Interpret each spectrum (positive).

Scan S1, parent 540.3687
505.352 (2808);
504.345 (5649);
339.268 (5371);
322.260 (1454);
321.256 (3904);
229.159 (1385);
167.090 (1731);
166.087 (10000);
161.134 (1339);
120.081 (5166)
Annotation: Likely Phe-DCA, CC(CCC(=O)NC(Cc1ccccc1)C(=O)O)C1CCC2C3CCC4CC(O)CCC4(C)C3CC(O)C12C (C33H49NO5, [M+H]+). Retention time: 6.4 min.
Fragment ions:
  120.081: C8H10N+ phenylalanine immonium
  166.087: C9H12NO2+ (piece *NC(Cc1ccccc1)C(=O)O)
  229.159: C16H21O+
  339.268: C24H35O+
Structure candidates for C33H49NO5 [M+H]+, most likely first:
  72% Phe-DCA, CC(CCC(=O)NC(Cc1ccccc1)C(=O)O)C1CCC2C3CCC4CC(O)CCC4(C)C3CC(O)C12C
  4% Phenylalanine conjugated chenodeoxycholic acid, CC(CCC(=O)NC(Cc1ccccc1)C(=O)O)C1CCC2C3C(O)CC4CC(O)CCC4(C)C3CCC12C
  24% not listed

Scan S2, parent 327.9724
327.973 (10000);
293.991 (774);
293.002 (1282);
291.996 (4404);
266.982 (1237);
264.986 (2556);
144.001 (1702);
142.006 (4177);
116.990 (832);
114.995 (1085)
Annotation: Likely formula C9H5Cl2F6NO ([M+H]+, ion C9H6Cl2F6NO+). Retention time: 6.5 min.
Fragment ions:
  114.995: C5H4ClO+
  116.990: C5H3ClF+
  142.006: C6H5ClNO+
  264.986: C8H4ClF6O+ (loss of CH2ClN)
  291.996: C9H5ClF6NO+ (loss of HCl)
  327.973: C9H6Cl2F6NO+ precursor
Structure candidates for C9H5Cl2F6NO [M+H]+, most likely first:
  48% 2,5-dichloro-4-(1,1,2,3,3,3-hexafluoropropoxy)aniline, Nc1cc(Cl)c(OC(F)(F)C(F)C(F)(F)F)cc1Cl
  3% Nc1c(Cl)cc(OC(F)(F)C(F)C(F)(F)F)cc1Cl (in silico)
  49% not listed

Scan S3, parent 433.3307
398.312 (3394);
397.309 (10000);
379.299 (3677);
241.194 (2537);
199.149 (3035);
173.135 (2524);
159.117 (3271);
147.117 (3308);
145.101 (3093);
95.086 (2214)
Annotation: Composition C27H45O4+; not identified further. Retention time: 6.6 min.

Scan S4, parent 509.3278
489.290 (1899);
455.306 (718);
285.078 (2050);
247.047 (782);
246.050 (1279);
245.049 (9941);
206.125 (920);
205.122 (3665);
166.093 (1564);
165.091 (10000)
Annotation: Likely formula C29H48O5S ([M+H]+, ion C29H49O5S+). Retention time: 6.6 min.
Fragment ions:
  165.091: C10H13O2+
  205.122: C13H17O2+
  245.049: C10H13O5S+
Structure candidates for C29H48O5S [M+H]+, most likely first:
  10% Cc1c(C)c2c(c(C)c1OS(=O)(=O)O)CCC(C)(C=CCC(C)CCCC(C)CCCC(C)C)O2 (in silico)
  90% not listed

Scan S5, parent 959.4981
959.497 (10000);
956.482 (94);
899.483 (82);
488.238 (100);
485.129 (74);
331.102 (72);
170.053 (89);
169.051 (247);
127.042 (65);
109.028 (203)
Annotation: Composition C49H76NaO17+; not identified further. This ion alone may not settle the call. Retention time: 6.7 min.

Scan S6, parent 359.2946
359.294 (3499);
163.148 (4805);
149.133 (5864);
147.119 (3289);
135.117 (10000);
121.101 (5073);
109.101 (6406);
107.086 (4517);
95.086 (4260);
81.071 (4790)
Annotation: [M+H-H2O]+ of C24H40O3; best candidate, uncertain: Lithocholic acid, CC(CCC(=O)O)C1CCC2C3CCC4CC(O)CCC4(C)C3CCC12C. Likely class: Steroids and steroid derivatives. Retention time: 7.0 min.
Fragment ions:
  81.071: C6H9+
  95.086: C7H11+
  107.086: C8H11+
  109.101: C8H13+
  121.101: C9H13+
  135.117: C10H15+
  149.133: C11H17+
  163.148: C12H19+
  359.294: C24H39O2+ precursor
Structure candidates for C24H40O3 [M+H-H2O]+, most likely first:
  60% Lithocholic acid, CC(CCC(=O)O)C1CCC2C3CCC4CC(O)CCC4(C)C3CCC12C
  4% CC(CCC(=O)O)C1CCC2C3CCC4CCCC(O)C4(C)C3CCC12C
  3% 7alpha-Hydroxy-5beta-cholan-24-oic Acid, CC(CCC(=O)O)C1CCC2C3C(O)CC4CCCCC4(C)C3CCC12C
  33% not listed

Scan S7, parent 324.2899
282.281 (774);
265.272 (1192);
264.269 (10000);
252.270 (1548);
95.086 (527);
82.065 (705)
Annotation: Probably Cer 20:1;O2, C20H39NO3, as [M+H-H2O]+. Retention time: 7.1 min.
Fragment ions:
  82.065: C5H8N+
  95.086: C7H11+
  252.270: C17H34N+ (loss of C3H4O2)
  264.269: C18H34N+ (loss of C2H4O2)

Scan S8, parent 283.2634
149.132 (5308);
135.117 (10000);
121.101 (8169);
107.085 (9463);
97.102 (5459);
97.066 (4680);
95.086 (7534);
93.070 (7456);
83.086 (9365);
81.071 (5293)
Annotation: Likely formula C18H34O2 ([M+H]+, ion C18H35O2+). Likely class: Fatty Acyls. Retention time: 7.2 min.
Fragment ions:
  81.071: C6H9+
  83.086: C6H11+
  93.070: C7H9+
  95.086: C7H11+
  97.066: C6H9O+
  107.085: C8H11+
  121.101: C9H13+
  135.117: C10H15+
  149.132: C11H17+

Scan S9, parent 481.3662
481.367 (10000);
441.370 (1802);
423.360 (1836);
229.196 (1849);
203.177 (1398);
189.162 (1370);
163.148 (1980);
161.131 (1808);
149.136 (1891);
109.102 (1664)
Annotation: Likely formula C30H50O3 ([M+Na]+, ion C30H50NaO3+). This scan alone may not settle the call. Retention time: 7.3 min.
Fragment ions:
  109.102: C8H13+
  163.148: C12H19+
  229.196: C17H25+
  423.360: C28H48NaO+ (loss of C2H2O2)
  481.367: C30H50NaO3+ precursor

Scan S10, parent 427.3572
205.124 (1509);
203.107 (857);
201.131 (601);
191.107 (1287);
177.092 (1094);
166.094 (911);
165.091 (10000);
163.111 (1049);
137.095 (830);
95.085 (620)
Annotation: Likely formula C29H46O2 ([M+H]+, ion C29H47O2+). Likely class: Prenol lipids. This scan alone may not settle the call. Retention time: 8.3 min.
Fragment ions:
  163.111: C11H15O+
  165.091: C10H13O2+
  177.092: C11H13O2+
  191.107: C12H15O2+
  203.107: C13H15O2+
Structure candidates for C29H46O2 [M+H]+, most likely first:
  30% CC(C)=CCCC(C)=CCCC(C)CCCC1(C)CCc2c(C)c(O)c(C)c(C)c2O1
  5% CC(C)=CCCC(C)=CCCC(C)=CCCC(C)CCc1c(C)c(O)c(C)c(C)c1O
  65% not listed

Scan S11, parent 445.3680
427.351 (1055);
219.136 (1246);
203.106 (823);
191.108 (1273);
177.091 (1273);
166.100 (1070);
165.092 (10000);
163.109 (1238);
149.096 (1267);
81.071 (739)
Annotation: Likely formula C29H48O3 ([M+H]+, ion C29H49O3+). Likely class: Prenol lipids. This scan alone may not settle the call. Retention time: 8.3 min.
Fragment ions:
  81.071: C6H9+
  149.096: C10H13O+
  165.092: C10H13O2+
  166.100: C10H14O2+•
  177.091: C11H13O2+
  203.106: C13H15O2+
Structure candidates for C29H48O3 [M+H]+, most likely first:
  8% Cc1c(C)c2c(c(C)c1O)CCC(C)(CCCC(C)CCCC(C)CCCC(C)C=O)O2 (in silico)
  4% Cc1c(C)c2c(c(C)c1O)CCC(C)(CCCC(C)CCCC(C)CCCC1(C)CO1)O2 (in silico)
  3% Cc1c(C)c2c(c(C)c1O)CC(=O)C(C)(CCCC(C)CCCC(C)CCCC(C)C)O2
  85% not listed

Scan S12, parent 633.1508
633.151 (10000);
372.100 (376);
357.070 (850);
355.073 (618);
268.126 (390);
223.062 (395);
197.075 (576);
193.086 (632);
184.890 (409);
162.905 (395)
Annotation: Reads as siloxane background ion. This scan alone may not settle the call. Retention time: 9.0 min.

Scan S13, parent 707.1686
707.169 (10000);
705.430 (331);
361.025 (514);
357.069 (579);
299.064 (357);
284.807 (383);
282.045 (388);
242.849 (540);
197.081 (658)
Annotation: Reads as siloxane background ion. This scan alone may not settle the call. Retention time: 9.6 min.

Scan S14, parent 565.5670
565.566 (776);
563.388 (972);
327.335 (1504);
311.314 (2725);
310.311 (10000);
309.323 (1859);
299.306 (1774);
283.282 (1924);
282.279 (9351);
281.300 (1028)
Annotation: Ion formula probably C36H73N2O2+. The call may need more than this one scan. Retention time: 9.8 min.
Fragment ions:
  282.279: C18H36NO+
  299.306: C18H39N2O+
  310.311: C20H40NO+
  565.566: C36H73N2O2+ precursor
Structure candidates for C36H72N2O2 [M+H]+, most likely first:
  11% N-[2-(hexadecanoylamino)ethyl]octadecanamide, CCCCCCCCCCCCCCCCCC(=O)NCCNC(=O)CCCCCCCCCCCCCCC
  5% CCCCCCCCCCCCCCCC(=O)NCCN(CC)C(=O)CCCCCCCCCCCCCCC (in silico)
  84% not listed

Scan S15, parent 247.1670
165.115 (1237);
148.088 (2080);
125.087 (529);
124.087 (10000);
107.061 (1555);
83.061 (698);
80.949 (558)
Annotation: Ion formula probably C12H19N6+. Retention time: 9.8 min.
Fragment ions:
  83.061: C4H7N2+
  107.061: C6H7N2+
  124.087: C6H10N3+
  148.088: C8H10N3+ (loss of C4H9N3)

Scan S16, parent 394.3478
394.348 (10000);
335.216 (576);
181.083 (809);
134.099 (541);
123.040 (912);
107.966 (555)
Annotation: Composition C28H44N+; not identified further. This scan alone may not settle the call. Retention time: 10.0 min.

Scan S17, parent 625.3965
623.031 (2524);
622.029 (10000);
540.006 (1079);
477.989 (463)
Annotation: Ion formula probably C34H57O10+. The call may need more than this one scan. Some main peaks are unassigned, so the spectrum may be mixed. Retention time: 10.0 min.

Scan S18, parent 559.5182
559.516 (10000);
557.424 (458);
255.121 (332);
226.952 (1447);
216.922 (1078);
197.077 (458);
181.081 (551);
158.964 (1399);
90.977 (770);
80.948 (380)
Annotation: Reads as inorganic or metal-containing ion. Retention time: 11.7 min.

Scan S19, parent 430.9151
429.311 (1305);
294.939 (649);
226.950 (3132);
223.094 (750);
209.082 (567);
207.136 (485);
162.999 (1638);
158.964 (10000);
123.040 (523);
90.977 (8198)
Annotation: Likely salt cluster ion: C6H6O12Na7+. Retention time: 11.7 min.

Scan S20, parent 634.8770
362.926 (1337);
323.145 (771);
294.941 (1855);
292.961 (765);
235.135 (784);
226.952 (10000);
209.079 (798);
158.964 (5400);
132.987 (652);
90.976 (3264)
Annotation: Reads as inorganic or metal-containing ion. Retention time: 11.8 min.

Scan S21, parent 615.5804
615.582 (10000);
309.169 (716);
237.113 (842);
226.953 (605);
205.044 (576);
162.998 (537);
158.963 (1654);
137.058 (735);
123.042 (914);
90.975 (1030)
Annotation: Reads as inorganic or metal-containing ion. This scan alone may not settle the call. Retention time: 11.8 min.

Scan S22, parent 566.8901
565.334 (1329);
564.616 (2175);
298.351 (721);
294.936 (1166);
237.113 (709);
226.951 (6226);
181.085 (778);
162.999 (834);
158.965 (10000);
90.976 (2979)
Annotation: Reads as inorganic or metal-containing ion. Retention time: 11.9 min.

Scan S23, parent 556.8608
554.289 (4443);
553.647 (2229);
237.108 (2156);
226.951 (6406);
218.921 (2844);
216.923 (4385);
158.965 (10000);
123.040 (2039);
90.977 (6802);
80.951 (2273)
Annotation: Reads as inorganic or metal-containing ion. Retention time: 11.9 min.

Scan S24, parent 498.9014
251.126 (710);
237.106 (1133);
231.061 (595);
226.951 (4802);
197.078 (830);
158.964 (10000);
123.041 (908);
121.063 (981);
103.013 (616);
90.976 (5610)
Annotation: Likely salt cluster ion: C7H7O14Na8+. Retention time: 11.9 min.

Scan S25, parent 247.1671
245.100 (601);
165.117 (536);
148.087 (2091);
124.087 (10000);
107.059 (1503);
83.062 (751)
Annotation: Ion formula probably C12H19N6+. Retention time: 11.9 min.
Fragment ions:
  124.087: C6H10N3+
  148.087: C8H10N3+ (loss of C4H9N3)

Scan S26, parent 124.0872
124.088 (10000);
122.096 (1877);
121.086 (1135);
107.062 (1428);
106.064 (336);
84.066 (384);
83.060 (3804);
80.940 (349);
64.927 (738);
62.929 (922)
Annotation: Composition C6H10N3+; not identified further. Retention time: 12.1 min.

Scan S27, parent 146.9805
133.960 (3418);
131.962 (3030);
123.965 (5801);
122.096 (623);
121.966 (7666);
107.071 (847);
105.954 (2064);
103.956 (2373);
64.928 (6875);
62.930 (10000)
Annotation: Reads as inorganic or metal-containing ion. Retention time: 12.1 min.

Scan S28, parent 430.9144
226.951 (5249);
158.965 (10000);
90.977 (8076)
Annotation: Likely salt cluster ion: C6H6O12Na7+. Retention time: 12.1 min.

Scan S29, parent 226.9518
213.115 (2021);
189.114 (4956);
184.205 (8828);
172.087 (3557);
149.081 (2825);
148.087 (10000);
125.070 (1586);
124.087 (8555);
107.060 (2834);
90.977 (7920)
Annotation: Reads as inorganic or metal-containing ion. This scan alone may not settle the call. Retention time: 12.2 min.

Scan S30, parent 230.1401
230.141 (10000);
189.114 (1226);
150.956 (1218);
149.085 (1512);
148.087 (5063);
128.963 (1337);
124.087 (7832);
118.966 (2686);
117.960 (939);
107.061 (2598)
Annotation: Ion formula probably C12H16N5+. This scan alone may not settle the call. Retention time: 12.2 min.
Fragment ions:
  107.061: C6H7N2+
  124.087: C6H10N3+
  148.087: C8H10N3+ (loss of C4H6N2)
  189.114: C10H13N4+ (loss of C2H3N)
  230.141: C12H16N5+ precursor

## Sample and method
Organism: Acinonyx jubatus
Acquired on: maXis
Study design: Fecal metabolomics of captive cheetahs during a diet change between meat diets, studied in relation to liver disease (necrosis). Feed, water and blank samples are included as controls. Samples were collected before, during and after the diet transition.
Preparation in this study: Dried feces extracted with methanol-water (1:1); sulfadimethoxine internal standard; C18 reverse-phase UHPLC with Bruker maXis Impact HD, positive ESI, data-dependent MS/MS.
Material: feces
Time: DAY 6
Method: C18 positive ESI maXis
Health: healthy
Treatment: diet change to new meat diet
Data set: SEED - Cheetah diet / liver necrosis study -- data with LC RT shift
